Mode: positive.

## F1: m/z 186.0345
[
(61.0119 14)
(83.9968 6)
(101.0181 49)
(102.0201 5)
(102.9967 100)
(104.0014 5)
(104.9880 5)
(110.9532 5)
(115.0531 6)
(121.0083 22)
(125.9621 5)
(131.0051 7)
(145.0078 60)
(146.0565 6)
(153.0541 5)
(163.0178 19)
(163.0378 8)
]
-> Ion formula probably C14H4N+. Possibly formed in the source. Some main peaks are unassigned, so the spectrum may be mixed. RT 1.4 min.

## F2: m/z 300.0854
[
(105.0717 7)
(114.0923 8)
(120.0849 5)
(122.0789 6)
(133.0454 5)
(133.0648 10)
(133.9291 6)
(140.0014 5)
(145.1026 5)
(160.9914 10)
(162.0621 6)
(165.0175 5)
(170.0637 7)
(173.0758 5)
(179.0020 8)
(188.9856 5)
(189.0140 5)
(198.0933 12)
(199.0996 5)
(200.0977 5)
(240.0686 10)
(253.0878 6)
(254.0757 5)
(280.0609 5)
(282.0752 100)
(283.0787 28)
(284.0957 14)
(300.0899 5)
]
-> Ion formula probably C16H14NO5+. A better scan would help confirm this. (p = 0.70). RT 3.6 min.
Peaks: 133.0648 = C9H9O+; 165.0175 = C8H5O4+; 282.0752 = C16H12NO4+ (H2O lost)

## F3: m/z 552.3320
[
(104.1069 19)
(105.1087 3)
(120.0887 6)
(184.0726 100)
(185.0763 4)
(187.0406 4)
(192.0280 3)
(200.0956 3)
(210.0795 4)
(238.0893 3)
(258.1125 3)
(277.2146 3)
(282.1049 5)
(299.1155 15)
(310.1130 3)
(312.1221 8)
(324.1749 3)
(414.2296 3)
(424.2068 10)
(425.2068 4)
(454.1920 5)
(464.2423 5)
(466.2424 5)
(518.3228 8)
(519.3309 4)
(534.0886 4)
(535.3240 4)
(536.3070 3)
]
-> A weak lead: LPC 18:2;O2, C26H50NO9P, [M+H]+. (p = 0.87). RT 5.4 min.
Peaks: 104.1069 = C5H14NO+; 424.2068 = C18H35NO8P+; 464.2423 = C21H39NO8P+ (C5H12O lost)

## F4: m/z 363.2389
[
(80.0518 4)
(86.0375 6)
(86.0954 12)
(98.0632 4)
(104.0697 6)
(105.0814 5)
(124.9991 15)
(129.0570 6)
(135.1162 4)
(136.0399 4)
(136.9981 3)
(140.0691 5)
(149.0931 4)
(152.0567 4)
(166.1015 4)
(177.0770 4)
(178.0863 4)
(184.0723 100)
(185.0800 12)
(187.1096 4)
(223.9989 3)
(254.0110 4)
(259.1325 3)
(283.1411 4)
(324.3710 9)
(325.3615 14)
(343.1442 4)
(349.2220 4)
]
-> By mass alone: 104.0697 C4H10NO2+, 86.0954 C5H12N+. Tentative formulas, best first: C19H31N4O3+ (53% of fragment height). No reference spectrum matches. RT 6.4 min.

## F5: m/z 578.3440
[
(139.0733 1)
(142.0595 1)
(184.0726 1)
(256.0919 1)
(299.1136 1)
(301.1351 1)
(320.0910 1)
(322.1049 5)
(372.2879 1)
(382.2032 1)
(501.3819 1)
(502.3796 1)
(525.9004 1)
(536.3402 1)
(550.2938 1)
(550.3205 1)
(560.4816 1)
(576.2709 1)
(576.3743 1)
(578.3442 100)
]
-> Ion formula probably C33H49NNaO6+. A better scan would help confirm this. RT 10.2 min.

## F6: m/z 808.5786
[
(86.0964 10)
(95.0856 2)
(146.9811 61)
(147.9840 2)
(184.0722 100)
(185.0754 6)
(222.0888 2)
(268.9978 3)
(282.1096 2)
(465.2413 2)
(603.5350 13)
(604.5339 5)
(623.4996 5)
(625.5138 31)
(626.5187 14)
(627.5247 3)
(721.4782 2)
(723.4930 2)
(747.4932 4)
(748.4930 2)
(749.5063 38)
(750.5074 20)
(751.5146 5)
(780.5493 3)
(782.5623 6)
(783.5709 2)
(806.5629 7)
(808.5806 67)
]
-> A weak lead: PC 38:6, C46H80NO8P, [M+H]+. What was isolated is the M+2 isotope of that ion. (p = 0.52). RT 12.7 min.

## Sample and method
MS platform: impact
Preparation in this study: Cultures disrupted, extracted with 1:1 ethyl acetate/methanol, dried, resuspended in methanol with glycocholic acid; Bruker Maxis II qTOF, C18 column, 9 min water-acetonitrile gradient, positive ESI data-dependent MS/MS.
Sample: medium: Soothill artificial sputum medium; time: 72 h; run type: medium control; setting: static 24-well plate, 37 C
Data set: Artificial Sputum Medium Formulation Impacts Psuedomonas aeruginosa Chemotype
